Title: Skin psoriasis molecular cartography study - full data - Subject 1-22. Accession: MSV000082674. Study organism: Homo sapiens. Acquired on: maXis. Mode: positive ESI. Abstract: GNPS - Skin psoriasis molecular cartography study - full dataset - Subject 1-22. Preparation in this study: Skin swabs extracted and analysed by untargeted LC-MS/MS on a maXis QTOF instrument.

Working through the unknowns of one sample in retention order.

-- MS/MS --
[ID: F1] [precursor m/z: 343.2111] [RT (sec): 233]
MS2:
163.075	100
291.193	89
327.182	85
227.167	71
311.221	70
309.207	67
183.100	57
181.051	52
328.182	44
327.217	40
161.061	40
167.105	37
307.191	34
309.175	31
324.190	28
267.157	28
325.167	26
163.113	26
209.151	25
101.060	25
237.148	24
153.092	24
Best ion formula, uncertain: C18H31O6+. A better scan would help confirm this.

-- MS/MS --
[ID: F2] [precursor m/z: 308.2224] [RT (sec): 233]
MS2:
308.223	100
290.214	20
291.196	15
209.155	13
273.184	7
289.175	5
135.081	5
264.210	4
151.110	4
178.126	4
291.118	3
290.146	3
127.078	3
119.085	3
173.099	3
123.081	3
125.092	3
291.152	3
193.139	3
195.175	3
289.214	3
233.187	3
Composition C18H30NO3+; not identified further.

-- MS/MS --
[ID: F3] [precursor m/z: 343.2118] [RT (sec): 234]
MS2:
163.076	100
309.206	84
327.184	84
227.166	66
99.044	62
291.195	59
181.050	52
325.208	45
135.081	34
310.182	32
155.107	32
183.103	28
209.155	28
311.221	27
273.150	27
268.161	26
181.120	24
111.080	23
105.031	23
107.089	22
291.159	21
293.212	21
Best ion formula, uncertain: C18H31O6+. A better scan would help confirm this.

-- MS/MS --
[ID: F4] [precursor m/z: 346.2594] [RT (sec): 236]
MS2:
311.221	100 "C18H31O4+"
293.212	22 "C18H29O3+"
211.168	19
312.225	15
193.158	12
127.112	12 "C8H15O+"
294.215	8
275.205	8
125.095	7 "C8H13O+"
189.125	6
165.127	6 "C11H17O+"
175.150	6
155.106	5 "C9H15O2+"
107.086	5 "C8H11+"
291.194	5
141.089	5
309.207	4
177.123	4
249.188	4
313.234	4
169.119	4
249.147	3
Best ion formula, uncertain: C18H36NO5+. A better scan would help confirm this.

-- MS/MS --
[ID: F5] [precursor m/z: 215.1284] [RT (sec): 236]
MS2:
215.127	100 "C11H19O4+ precursor"
151.113	77 "C10H15O+"
169.121	52 "C10H17O2+"
133.099	31
151.075	22 "C9H11O2+"
107.083	21
110.104	14
181.091	12
109.102	12 "C8H13+"
99.079	11
173.081	11 "C8H13O4+"
170.125	11
105.071	10 "C8H9+"
173.108	10
111.048	9
163.114	9
99.044	8 "C5H7O2+"
197.124	8
89.083	8
199.190	8
145.015	8
171.031	8
Best ion formula, uncertain: C11H19O4+.

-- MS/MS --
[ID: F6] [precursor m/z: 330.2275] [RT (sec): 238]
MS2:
295.191	100 "C17H27O4+"
209.117	52
149.060	29 "C9H9O2+"
296.194	26
330.226	11 "C17H32NO5+ precursor"
123.081	9 "C8H11O+"
149.092	7
299.090	7
193.124	6
313.204	6
313.163	5
210.120	5
295.232	5
99.042	5
143.106	5 "C8H15O2+"
277.179	5 "C17H25O3+"
113.058	5
211.125	5
278.194	5
197.112	4
125.061	4
267.160	4 "C15H23O4+"
Composition C17H32NO5+; not identified further. A better scan would help confirm this.

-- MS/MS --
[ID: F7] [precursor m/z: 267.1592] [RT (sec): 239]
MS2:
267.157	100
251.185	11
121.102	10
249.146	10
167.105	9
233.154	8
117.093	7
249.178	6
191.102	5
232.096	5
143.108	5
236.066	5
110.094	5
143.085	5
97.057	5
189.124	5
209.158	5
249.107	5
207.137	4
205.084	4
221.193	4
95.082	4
Likely formula C15H22O4 ([M+H]+, ion C15H23O4+).

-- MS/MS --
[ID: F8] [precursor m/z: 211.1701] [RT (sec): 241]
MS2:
149.058	100
135.117	91 "C10H15+"
175.150	80
193.160	67 "C13H21O+"
99.043	51 "C5H7O2+"
133.102	37 "C10H13+"
211.168	31 "C13H23O2+ precursor"
119.087	24
141.091	22 "C8H13O2+"
107.086	21 "C8H11+"
105.035	19
137.097	16 "C9H13O+"
147.118	15 "C11H15+"
176.148	15
105.072	15
193.129	15
121.101	14 "C9H13+"
153.129	13 "C10H17O+"
165.102	12
175.106	12
108.090	11
109.064	11 "C7H9O+"
Likely formula C13H22O2 ([M+H]+, ion C13H23O2+).

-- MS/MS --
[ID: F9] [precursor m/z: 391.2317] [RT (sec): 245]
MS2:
373.222	100 "C19H33O7+"
355.213	26 "C19H31O6+"
231.121	26 "C11H19O5+"
245.138	24 "C12H21O5+"
175.096	22 "C8H15O4+"
374.224	20
203.130	16
217.144	14 "C11H21O4+"
389.246	12
213.111	9 "C11H17O4+"
97.102	7 "C7H13+"
125.098	7
107.084	7
129.091	6 "C7H13O2+"
373.272	6
157.087	6 "C8H13O3+"
111.076	6
389.195	6
218.147	6
227.126	5 "C12H19O4+"
189.114	5
228.132	4
Best ion formula, uncertain: C19H35O8+.

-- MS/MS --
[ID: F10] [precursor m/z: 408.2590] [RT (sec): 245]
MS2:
373.225	100 "C19H33O7+"
231.123	37 "C11H19O5+"
374.225	33
217.143	28 "C11H21O4+"
355.211	26 "C19H31O6+"
245.135	20
213.114	19 "C14H15NO+•"
175.096	18 "C8H15O4+"
391.214	14
203.127	12 "C10H19O4+"
125.095	12
123.081	11 "C8H11O+"
389.233	11
393.260	10
189.113	10 "C9H17O4+"
101.060	9 "C5H9O2+"
408.253	9
251.159	9
157.087	9 "C8H13O3+"
227.132	8
406.228	8
392.233	7
Best ion formula, uncertain: C19H38NO8+.

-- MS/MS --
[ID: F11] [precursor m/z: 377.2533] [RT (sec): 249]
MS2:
359.243	100 "C19H35O6+"
217.143	69 "C11H21O4+"
360.247	27
125.095	18
143.106	11 "C8H15O2+"
218.142	10
99.042	10
95.086	8 "C7H11+"
179.109	7
285.206	7 "C16H29O4+"
313.202	7 "C17H29O5+"
97.101	6 "C7H13+"
267.194	6 "C16H27O3+"
341.248	6
165.087	6
249.092	5
219.140	5
375.187	5
140.074	5
189.117	5
357.192	5
295.190	5 "C17H27O4+"
Best ion formula, uncertain: C19H37O7+.

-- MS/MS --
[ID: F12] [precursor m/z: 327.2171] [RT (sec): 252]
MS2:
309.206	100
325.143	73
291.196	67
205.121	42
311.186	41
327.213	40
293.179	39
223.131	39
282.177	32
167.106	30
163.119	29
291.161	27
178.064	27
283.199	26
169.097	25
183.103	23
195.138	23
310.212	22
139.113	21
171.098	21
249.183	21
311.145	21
Best ion formula, uncertain: C18H31O5+.

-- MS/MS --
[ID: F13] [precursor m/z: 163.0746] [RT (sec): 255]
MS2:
163.074	100 "C10H11O2+ precursor"
105.033	34 "C7H5O+"
106.036	6
131.052	3
117.067	2
147.084	2
137.057	2
95.081	2
121.064	2 "C8H9O+"
Composition C10H11O2+; not identified further. A better scan would help confirm this.
Structure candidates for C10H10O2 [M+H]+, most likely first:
- 3-methoxy-1-phenylprop-2-en-1-one, COC=CC(=O)c1ccccc1 0.11
- Benzoylacetone, CC(=O)CC(=O)c1ccccc1 0.04
- other 0.85

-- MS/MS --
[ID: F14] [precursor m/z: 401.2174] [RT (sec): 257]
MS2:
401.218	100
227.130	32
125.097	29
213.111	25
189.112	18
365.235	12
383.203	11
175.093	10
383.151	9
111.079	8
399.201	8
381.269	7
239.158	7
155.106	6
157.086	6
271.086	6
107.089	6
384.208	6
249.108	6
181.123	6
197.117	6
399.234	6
Best ion formula, uncertain: C20H33O8+.

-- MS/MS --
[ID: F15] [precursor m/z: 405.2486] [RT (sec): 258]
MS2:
387.238	100 "C20H35O7+"
245.139	92 "C12H21O5+"
217.143	74 "C11H21O4+"
189.112	50 "C9H17O4+"
369.229	26 "C20H33O6+"
227.127	26 "C12H19O4+"
388.242	20
125.096	19 "C8H13O+"
97.101	15 "C7H13+"
246.141	14
171.101	10 "C9H15O3+"
228.132	10
370.228	6
107.085	6 "C8H11+"
218.145	6
143.107	5 "C8H15O2+"
403.216	4
371.207	4 "C19H31O7+"
389.245	4
190.120	4
Best ion formula, uncertain: C20H37O8+.

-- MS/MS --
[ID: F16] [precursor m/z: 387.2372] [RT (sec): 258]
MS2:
387.238	100 "C20H35O7+ precursor"
125.097	24 "C8H13O+"
189.112	21 "C9H17O4+"
97.100	14 "C7H13+"
369.225	14 "C20H33O6+"
385.261	13
371.208	11 "C19H31O7+"
153.091	11 "C9H13O2+"
227.127	9 "C12H19O4+"
181.121	7
370.233	7 "C20H34O6+•"
245.142	7
171.101	7 "C9H15O3+"
107.084	7 "C8H11+"
367.258	6
223.133	6 "C13H19O3+"
165.089	6
151.109	6
369.136	5
249.179	5
291.153	5
185.097	5 "C13H13O+"
Best ion formula, uncertain: C20H35O7+.
Structure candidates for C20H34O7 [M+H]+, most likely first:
- Scleroketide A, CCCCCC=CC(=O)OC1C(C)OC(C)(C(O)C(C)C(=O)O)C(O)C1C 0.14
- CCCCCCCCCCCCC(=O)COC1=C(O)C(=O)OC1C(O)CO 0.06
- CCCCC(O)CCC(=O)OC1C(C)OC2(C)C(O)C(C)C(=O)OC2C1C (in silico) 0.03
- other 0.77

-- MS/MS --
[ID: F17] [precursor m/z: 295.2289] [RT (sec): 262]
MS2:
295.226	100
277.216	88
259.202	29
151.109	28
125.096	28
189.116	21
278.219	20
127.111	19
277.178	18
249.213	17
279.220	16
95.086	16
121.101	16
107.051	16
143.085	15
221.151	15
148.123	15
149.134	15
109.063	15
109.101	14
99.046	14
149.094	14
Composition C18H31O3+; not identified further. A better scan would help confirm this.

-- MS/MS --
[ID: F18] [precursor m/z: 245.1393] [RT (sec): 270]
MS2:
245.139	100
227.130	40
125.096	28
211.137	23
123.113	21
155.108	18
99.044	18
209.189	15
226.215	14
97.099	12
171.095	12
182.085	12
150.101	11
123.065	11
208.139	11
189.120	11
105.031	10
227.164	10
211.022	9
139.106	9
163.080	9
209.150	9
Best ion formula, uncertain: C12H21O5+. A better scan would help confirm this.

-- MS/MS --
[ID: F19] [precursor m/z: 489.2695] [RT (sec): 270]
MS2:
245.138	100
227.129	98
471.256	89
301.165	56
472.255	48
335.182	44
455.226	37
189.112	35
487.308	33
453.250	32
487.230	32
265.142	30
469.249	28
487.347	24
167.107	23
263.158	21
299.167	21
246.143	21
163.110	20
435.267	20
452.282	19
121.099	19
Best ion formula, uncertain: C24H41O10+. A better scan would help confirm this.

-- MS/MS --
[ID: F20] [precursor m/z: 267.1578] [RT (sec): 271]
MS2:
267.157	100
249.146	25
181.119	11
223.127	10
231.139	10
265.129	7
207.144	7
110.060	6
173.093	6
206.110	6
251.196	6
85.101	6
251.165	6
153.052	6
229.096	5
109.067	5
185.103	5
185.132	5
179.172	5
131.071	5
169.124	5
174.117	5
Losses from the precursor: H2O to 249.146. Low-mass fragments fit 131.071 C6H11O3+, 85.101 C6H13+. No formula scored well. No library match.

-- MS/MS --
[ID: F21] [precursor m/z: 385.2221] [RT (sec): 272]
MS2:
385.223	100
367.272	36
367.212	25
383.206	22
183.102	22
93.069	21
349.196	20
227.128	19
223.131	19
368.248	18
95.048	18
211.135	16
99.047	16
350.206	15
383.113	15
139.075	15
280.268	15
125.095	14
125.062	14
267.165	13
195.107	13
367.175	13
Likely formula C20H32O7 ([M+H]+, ion C20H33O7+).

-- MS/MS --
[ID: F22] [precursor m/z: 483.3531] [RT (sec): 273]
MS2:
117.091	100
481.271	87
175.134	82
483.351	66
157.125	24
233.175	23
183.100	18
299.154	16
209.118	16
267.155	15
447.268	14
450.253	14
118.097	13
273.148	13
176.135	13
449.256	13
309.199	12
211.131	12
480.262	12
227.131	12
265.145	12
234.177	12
[M+H]+ of C24H50O9, probably PPG (8), CC(O)COC(C)COC(C)COC(C)COC(C)COC(C)COC(C)COC(C)CO.
